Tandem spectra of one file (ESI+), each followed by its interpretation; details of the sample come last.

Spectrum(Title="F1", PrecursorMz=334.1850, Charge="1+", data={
    95.0853: (25, "C7H11+"),
    97.0648: (100, "C6H9O+"),
    99.0439: (58, "C5H7O2+"),
    101.0597: (32, "C5H9O2+"),
    113.0596: (39, "C6H9O2+"),
    115.0752: (53, "C6H11O2+"),
    119.0855: (34, "C9H11+"),
    123.0806: (44, "C8H11O+"),
    131.0697: (33, "C6H11O3+"),
    169.0851: (46, "C9H13O3+"),
    215.1282: (28, "C11H19O4+"),
    274.1846: 23,
    316.1895: 43,
    316.2236: 40
})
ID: Ion formula probably C15H28NO7+. This spectrum alone may not be enough to confirm it. Retention time: 874 s.

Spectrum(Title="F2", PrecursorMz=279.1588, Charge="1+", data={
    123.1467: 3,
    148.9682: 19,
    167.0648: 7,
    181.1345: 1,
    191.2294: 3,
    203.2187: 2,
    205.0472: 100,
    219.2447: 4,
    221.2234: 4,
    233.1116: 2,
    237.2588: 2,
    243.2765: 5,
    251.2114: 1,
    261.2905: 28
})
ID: Ion formula probably C16H23O4+. A better scan would help confirm this. Some main peaks are unassigned, so the spectrum may be mixed. Retention time: 889 s.

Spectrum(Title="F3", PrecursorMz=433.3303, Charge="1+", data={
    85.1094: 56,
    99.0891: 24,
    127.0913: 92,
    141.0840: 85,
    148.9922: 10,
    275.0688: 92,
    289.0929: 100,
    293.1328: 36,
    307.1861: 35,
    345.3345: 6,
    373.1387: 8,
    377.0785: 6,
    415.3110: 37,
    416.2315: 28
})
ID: Ion formula probably C27H45O4+. A better scan would help confirm this. Some main peaks are unassigned, so the spectrum may be mixed. Retention time: 873 s.

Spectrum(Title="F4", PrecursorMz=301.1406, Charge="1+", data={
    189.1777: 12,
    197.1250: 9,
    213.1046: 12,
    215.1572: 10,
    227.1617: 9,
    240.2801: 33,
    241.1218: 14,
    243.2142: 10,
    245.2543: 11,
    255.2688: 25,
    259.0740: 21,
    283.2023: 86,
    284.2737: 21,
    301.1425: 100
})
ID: Ion formula C16H22NaO4+; adduct and structure open. This ion alone may not settle the call. Some main peaks are unassigned, so the spectrum may be mixed. Retention time: 892 s.

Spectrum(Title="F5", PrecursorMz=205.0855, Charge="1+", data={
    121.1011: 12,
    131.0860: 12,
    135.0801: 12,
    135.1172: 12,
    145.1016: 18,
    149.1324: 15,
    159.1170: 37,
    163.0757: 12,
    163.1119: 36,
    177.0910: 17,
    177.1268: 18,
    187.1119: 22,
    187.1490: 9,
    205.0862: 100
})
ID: Ion formula probably C12H13O3+. A better scan would help confirm this. Retention time: 897 s.

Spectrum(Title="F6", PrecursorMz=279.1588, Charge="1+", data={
    109.1011: (8, "C8H13+"),
    111.0440: 3,
    121.1006: 4,
    137.0961: (18, "C9H13O+"),
    149.0235: (100, "C8H5O3+"),
    149.1322: 4,
    151.1125: (5, "C10H15O+"),
    191.1053: 4,
    203.1401: 3,
    221.1184: 3,
    261.1470: 5,
    261.1822: 4,
    261.2220: 4,
    279.1570: (34, "C16H23O4+ (precursor)")
})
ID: Ion C16H23O4+, likely [M+H]+ of C16H22O4; structure open. Class: Benzene and substituted derivatives. Retention time: 889 s.
Candidates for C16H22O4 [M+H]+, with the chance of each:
- Dibutyl phthalate, CCCCOC(=O)c1ccccc1C(=O)OCCCC (30%)
- Diisobutyl phthalate, CC(C)COC(=O)c1ccccc1C(=O)OCC(C)C (7%)
- MEHP, CCCCC(CC)COC(=O)c1ccccc1C(=O)O (5%)
- not listed (58%)

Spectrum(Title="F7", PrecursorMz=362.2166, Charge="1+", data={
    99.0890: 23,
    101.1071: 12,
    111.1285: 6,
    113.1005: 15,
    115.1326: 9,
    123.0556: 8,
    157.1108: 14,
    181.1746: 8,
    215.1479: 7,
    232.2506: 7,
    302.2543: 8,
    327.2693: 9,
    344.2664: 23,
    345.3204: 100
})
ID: Ion formula C17H32NO7+; adduct and structure open. A better scan would help confirm this. Some main peaks are unassigned, so the spectrum may be mixed. Retention time: 874 s.

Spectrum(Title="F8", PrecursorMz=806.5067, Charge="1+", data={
    152.0068: (6, "C3H3N3NaO3+"),
    219.1744: (5, "C15H23O+"),
    241.1566: (4, "C15H22NaO+"),
    370.1737: (23, "C18H25N3NaO4+"),
    588.3409: (16, "C33H47N3NaO5+"),
    806.5086: (100, "C48H69N3NaO6+ (precursor)")
})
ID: Tentatively CC(C)Cc1cc(Cn2c(=O)n(Cc3cc(CC(C)C)c(O)c(C(C)(C)C)c3)c(=O)n(Cc3cc(CC(C)C)c(O)c(C(C)(C)C)c3)c2=O)cc(C(C)(C)C)c1O or a related isomer (C48H69N3O6, [M+Na]+). Class: Benzene and substituted derivatives. Retention time: 879 s.
Candidates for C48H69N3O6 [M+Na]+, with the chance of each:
- Irganox 3114, CC(C)(C)c1cc(Cn2c(=O)n(Cc3cc(C(C)(C)C)c(O)c(C(C)(C)C)c3)c(=O)n(Cc3cc(C(C)(C)C)c(O)c(C(C)(C)C)c3)c2=O)cc(C(C)(C)C)c1O (30%)
- CC(C)Cc1cc(Cn2c(=O)n(Cc3cc(CC(C)C)c(O)c(C(C)(C)C)c3)c(=O)n(Cc3cc(CC(C)C)c(O)c(C(C)(C)C)c3)c2=O)cc(C(C)(C)C)c1O (3%)
- not listed (67%)

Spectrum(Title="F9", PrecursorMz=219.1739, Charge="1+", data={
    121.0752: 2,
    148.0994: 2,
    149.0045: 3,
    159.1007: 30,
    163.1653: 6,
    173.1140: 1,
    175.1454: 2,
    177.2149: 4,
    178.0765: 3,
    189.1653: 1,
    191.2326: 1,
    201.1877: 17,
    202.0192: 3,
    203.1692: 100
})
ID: Ion formula probably C15H23O+. A better scan would help confirm this. Some main peaks are unassigned, so the spectrum may be mixed. Retention time: 878 s.

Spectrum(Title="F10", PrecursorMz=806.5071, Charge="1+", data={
    152.0069: (5, "C3H3N3NaO3+"),
    219.1745: (4, "C15H23O+"),
    241.1566: (4, "C15H22NaO+"),
    370.1738: (22, "C18H25N3NaO4+"),
    588.3409: (15, "C33H47N3NaO5+"),
    806.5088: (100, "C48H69N3NaO6+ (precursor)")
})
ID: Tentatively CC(C)Cc1cc(Cn2c(=O)n(Cc3cc(CC(C)C)c(O)c(C(C)(C)C)c3)c(=O)n(Cc3cc(CC(C)C)c(O)c(C(C)(C)C)c3)c2=O)cc(C(C)(C)C)c1O or a related isomer (C48H69N3O6, [M+Na]+). Class: Benzene and substituted derivatives. Retention time: 887 s.
Candidates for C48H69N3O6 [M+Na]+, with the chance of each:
- Irganox 3114, CC(C)(C)c1cc(Cn2c(=O)n(Cc3cc(C(C)(C)C)c(O)c(C(C)(C)C)c3)c(=O)n(Cc3cc(C(C)(C)C)c(O)c(C(C)(C)C)c3)c2=O)cc(C(C)(C)C)c1O (30%)
- CC(C)Cc1cc(Cn2c(=O)n(Cc3cc(CC(C)C)c(O)c(C(C)(C)C)c3)c(=O)n(Cc3cc(CC(C)C)c(O)c(C(C)(C)C)c3)c2=O)cc(C(C)(C)C)c1O (3%)
- not listed (67%)

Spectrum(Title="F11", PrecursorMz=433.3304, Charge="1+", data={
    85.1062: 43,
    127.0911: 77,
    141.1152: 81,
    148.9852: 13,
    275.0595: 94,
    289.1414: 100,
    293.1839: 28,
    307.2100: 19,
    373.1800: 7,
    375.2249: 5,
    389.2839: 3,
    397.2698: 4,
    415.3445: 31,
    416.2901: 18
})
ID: Ion formula probably C27H45O4+. A better scan would help confirm this. Some main peaks are unassigned, so the spectrum may be mixed. Retention time: 892 s.

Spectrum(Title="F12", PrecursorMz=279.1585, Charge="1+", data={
    109.0651: 4,
    109.1005: (6, "C8H13+"),
    121.1000: 4,
    123.0804: (6, "C8H11O+"),
    135.1176: 3,
    137.0961: (13, "C9H13O+"),
    149.0234: (100, "C8H5O3+"),
    151.1128: 4,
    163.1106: 5,
    219.1751: 4,
    221.1139: 4,
    233.1151: 4,
    243.1381: 4,
    279.1571: (32, "C16H23O4+ (precursor)")
})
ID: Ion C16H23O4+, likely [M+H]+ of C16H22O4; structure open. Class: Benzene and substituted derivatives. Retention time: 880 s.
Candidates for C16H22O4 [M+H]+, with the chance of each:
- Dibutyl phthalate, CCCCOC(=O)c1ccccc1C(=O)OCCCC (9%)
- Diisobutyl phthalate, CC(C)COC(=O)c1ccccc1C(=O)OCC(C)C (6%)
- Octyl hydrogen phthalate, CCCCCCCCOC(=O)c1ccccc1C(=O)O (4%)
- not listed (81%)

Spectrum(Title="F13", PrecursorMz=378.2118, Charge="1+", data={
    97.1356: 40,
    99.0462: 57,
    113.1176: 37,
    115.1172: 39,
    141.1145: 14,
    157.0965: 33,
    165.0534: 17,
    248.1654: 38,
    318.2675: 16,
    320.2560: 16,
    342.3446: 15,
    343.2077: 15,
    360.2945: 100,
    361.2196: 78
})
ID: No formula scored well. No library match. Retention time: 891 s.

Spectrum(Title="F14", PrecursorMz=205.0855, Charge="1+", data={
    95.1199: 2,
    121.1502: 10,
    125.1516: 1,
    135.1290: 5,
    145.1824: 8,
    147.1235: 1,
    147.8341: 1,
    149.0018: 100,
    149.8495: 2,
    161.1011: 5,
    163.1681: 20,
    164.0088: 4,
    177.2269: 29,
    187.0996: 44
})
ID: Ion formula probably C12H13O3+. A better scan would help confirm this. Some main peaks are unassigned, so the spectrum may be mixed. Retention time: 897 s.

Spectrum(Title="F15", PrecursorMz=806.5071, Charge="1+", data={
    241.2003: 9,
    370.2042: (53, "C25H26N2O+•"),
    371.2123: 3,
    588.4281: (100, "C39H55N3Na+"),
    589.4269: (10, "C39H57O4+")
})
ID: Ion C48H69N3NaO6+, likely [M+Na]+ of C48H69N3O6; structure open. Class: Benzene and substituted derivatives. A better scan would help confirm this. Retention time: 888 s.
Candidates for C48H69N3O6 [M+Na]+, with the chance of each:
- Irganox 3114, CC(C)(C)c1cc(Cn2c(=O)n(Cc3cc(C(C)(C)C)c(O)c(C(C)(C)C)c3)c(=O)n(Cc3cc(C(C)(C)C)c(O)c(C(C)(C)C)c3)c2=O)cc(C(C)(C)C)c1O (30%)
- not listed (70%)

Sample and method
Organism or sample type: Homo sapiens
Mass spectrometer: LTQ Orbitrap Velos
Treatment: mock infection (no virus)
Extract: chloroform/methanol lipid phase (MPLEx)
Method: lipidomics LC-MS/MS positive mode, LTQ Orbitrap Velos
Time: 0 h
Material: hepatocarcinoma cell line cells
Title: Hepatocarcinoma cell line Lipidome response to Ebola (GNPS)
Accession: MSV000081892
